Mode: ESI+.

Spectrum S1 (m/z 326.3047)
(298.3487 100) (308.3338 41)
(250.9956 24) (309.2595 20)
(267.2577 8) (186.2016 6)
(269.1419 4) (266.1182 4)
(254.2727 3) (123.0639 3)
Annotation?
Ion formula probably C20H40NO2+. Much of the strong signal is not assigned to this ion. RT = 1315 s

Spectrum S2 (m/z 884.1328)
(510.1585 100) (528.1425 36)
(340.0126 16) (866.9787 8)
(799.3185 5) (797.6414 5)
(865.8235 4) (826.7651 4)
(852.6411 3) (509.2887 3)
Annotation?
Ion formula probably C25H41N7O20P3S+. Confidence 0.80. RT = 1318 s

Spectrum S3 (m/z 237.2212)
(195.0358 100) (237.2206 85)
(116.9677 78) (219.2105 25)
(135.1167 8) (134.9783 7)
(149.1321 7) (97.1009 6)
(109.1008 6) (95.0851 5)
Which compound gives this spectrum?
Composition C16H29O+; not identified further. Much of the strong signal is not assigned to this ion. RT = 1319 s

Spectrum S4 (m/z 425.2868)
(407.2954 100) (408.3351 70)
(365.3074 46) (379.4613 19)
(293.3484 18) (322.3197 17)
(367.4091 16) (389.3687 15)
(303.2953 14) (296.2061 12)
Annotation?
Ion formula probably C22H42NaO6+. Another ion of the same compound would help confirm this. RT = 1348 s

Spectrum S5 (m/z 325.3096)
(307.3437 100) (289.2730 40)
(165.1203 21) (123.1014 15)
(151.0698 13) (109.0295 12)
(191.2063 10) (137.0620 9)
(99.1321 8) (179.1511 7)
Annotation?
Composition C21H41O2+; not identified further. This scan alone may not settle the call. Much of the strong signal is not assigned to this ion. RT = 1351 s

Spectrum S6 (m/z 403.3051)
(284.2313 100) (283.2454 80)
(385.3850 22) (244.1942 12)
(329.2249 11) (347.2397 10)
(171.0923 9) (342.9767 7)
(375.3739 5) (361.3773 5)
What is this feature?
Composition C22H43O6+; not identified further. This scan alone may not settle the call. Much of the strong signal is not assigned to this ion. RT = 1352 s

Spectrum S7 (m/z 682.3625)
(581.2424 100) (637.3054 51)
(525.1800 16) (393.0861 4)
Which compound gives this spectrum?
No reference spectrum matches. Candidate ion formulas, none certain: C31H56NO15+ (score 0.67, explains 100%). Assuming C31H56NO15+: assigned ions: 637.3054 C29H49O15+, 581.2424 C25H41O15+, 525.1800 C21H33O15+. Precursor loses C2H7N to 637.3054. RT = 1408 s

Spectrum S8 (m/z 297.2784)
(247.2418 100) [C18H31+ (loss of CH6O2)] (265.2523 63) [C18H33O+ (loss of CH4O)]
(135.1167 37) [C10H15+] (149.1323 36) [C11H17+]
(97.1008 30) [C7H13+] (163.1480 28) [C12H19+]
(95.0852 26) [C7H11+] (121.1010 24) [C9H13+]
(111.1166 23) [C8H15+] (177.1636 23)
What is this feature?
Likely formula C19H36O2 ([M+H]+, ion C19H37O2+). Likely class: Fatty Acyls. Confidence 0.97. RT = 1432 s

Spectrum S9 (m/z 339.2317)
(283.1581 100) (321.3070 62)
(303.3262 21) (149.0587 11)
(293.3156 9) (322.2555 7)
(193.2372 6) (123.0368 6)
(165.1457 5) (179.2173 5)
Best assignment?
Composition C23H31O2+; not identified further. This scan alone may not settle the call. Much of the strong signal is not assigned to this ion. RT = 1464 s

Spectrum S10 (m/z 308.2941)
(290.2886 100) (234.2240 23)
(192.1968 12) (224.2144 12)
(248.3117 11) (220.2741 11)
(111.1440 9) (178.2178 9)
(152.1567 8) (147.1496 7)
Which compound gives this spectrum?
Ion formula probably C20H38NO+. Much of the strong signal is not assigned to this ion. RT = 1507 s

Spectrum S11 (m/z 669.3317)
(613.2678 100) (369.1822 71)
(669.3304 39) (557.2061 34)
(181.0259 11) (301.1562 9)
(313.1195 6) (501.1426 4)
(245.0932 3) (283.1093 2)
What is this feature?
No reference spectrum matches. Candidate ion formulas, none certain: C41H46N2NaO5+ (score 0.15, explains 100%). Precursor loses C4H8 to 613.2678. RT = 1531 s

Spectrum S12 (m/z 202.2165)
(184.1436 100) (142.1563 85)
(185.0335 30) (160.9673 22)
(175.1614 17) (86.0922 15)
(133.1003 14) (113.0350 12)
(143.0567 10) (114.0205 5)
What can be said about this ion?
Ion formula probably C12H28NO+. Much of the strong signal is not assigned to this ion. RT = 1544 s

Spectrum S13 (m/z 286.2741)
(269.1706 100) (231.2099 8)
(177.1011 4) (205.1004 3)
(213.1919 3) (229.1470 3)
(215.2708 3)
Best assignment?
Ion formula probably C17H36NO2+. Much of the strong signal is not assigned to this ion. RT = 1559 s

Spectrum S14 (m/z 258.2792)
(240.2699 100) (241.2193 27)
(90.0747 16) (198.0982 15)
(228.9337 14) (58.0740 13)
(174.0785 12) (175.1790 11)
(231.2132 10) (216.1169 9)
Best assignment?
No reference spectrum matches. No confident formula. Precursor loses H2O to 240.2699. RT = 1588 s

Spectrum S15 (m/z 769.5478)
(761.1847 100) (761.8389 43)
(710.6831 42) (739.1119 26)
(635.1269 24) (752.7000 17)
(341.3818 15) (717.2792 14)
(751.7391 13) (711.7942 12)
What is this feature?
Ion formula probably C42H78N2O8P+. Much of the strong signal is not assigned to this ion. RT = 1589 s

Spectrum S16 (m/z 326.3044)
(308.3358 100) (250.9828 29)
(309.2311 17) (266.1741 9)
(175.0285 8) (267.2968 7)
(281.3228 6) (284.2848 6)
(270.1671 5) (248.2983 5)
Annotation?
Ion formula probably C20H40NO2+. Much of the strong signal is not assigned to this ion. RT = 1595 s

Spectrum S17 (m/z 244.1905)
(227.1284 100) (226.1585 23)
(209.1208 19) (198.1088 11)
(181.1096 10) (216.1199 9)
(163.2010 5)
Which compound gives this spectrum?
Ion formula probably C13H26NO3+. Much of the strong signal is not assigned to this ion. RT = 1628 s

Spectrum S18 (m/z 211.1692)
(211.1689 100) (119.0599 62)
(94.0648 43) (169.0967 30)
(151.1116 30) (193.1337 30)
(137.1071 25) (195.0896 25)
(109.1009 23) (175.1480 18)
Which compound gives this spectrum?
Ion formula probably C13H23O2+. RT = 1640 s

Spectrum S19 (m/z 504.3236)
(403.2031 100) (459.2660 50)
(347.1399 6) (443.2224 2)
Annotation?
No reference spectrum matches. Candidate ion formulas, none certain: C29H47NO4P+ (score 0.24, explains 77%). Precursor loses C2H7N to 459.2660. RT = 1656 s

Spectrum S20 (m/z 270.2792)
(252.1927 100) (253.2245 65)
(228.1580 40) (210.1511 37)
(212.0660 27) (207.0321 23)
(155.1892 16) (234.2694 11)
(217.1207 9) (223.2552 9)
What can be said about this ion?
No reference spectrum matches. No confident formula. RT = 1682 s

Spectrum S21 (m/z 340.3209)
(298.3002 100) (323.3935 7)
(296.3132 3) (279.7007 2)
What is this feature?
Ion formula probably C21H42NO2+. Much of the strong signal is not assigned to this ion. RT = 1710 s

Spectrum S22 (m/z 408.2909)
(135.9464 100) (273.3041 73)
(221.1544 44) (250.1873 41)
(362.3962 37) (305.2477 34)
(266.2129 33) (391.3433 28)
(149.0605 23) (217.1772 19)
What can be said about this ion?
Composition C24H42NO2S+; not identified further. This scan alone may not settle the call. Much of the strong signal is not assigned to this ion. RT = 1720 s

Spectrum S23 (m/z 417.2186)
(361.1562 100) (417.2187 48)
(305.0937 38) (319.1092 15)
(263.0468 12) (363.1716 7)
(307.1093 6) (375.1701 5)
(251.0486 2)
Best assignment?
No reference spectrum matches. Candidate ion formulas, none certain: C24H34O4P+ (score 0.47, explains 92%). Precursor loses C4H8 to 361.1562. RT = 1774 s

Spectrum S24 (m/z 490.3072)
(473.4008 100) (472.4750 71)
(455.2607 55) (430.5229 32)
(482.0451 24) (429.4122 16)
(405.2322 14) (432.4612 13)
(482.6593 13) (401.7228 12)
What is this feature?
Ion formula probably C28H45NO4P+. Another ion of the same compound would help confirm this. Much of the strong signal is not assigned to this ion. RT = 1781 s

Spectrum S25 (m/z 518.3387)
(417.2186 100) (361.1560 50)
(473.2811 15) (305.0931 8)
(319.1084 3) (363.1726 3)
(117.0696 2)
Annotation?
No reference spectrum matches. Candidate ion formulas, none certain: C30H49NO4P+ (score 0.36, explains 82%). Precursor loses C2H7N to 473.2811. RT = 1782 s

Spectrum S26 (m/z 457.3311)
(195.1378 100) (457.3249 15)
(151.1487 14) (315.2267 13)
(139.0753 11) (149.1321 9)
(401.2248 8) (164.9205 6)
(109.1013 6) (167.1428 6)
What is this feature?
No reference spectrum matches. No confident formula. Small ions: 167.1428 C11H19O+, 151.1487 C11H19+, 149.1321 C11H17+, 109.1013 C8H13+. RT = 1796 s

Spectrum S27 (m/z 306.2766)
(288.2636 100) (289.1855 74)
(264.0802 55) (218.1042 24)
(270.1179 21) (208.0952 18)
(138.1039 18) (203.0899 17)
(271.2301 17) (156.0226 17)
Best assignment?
Ion formula probably C18H37NNaO+. Another ion of the same compound would help confirm this. RT = 1802 s

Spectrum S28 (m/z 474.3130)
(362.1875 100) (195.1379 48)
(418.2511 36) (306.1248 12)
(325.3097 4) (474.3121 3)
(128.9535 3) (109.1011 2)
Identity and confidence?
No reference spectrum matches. Candidate ion formulas, none certain: C28H45NO3P+ (score 0.22, explains 85%). Precursor loses C4H8 to 418.2511. RT = 1844 s

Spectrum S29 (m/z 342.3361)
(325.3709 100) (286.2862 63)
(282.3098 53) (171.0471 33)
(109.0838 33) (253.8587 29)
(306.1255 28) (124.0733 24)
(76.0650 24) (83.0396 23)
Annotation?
Ion formula probably C21H44NO2+. Much of the strong signal is not assigned to this ion. RT = 1846 s

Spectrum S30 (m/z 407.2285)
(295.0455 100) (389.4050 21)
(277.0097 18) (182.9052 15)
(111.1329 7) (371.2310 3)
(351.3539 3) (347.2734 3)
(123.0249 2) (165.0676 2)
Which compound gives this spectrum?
Composition C20H39O4S2+; not identified further. This scan alone may not settle the call. Much of the strong signal is not assigned to this ion. RT = 1908 s

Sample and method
Source: Homo sapiens
Instrument: LTQ Orbitrap Velos
Preparation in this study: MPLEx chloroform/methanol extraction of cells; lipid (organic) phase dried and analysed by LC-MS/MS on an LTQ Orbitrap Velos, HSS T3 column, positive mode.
Sample: treatment: icMERS-CoV infection; method: lipidomics LC-MS/MS, positive mode, HSS T3, LTQ Orbitrap Velos; material: primary lung fibroblasts; time: 24 h
Dataset: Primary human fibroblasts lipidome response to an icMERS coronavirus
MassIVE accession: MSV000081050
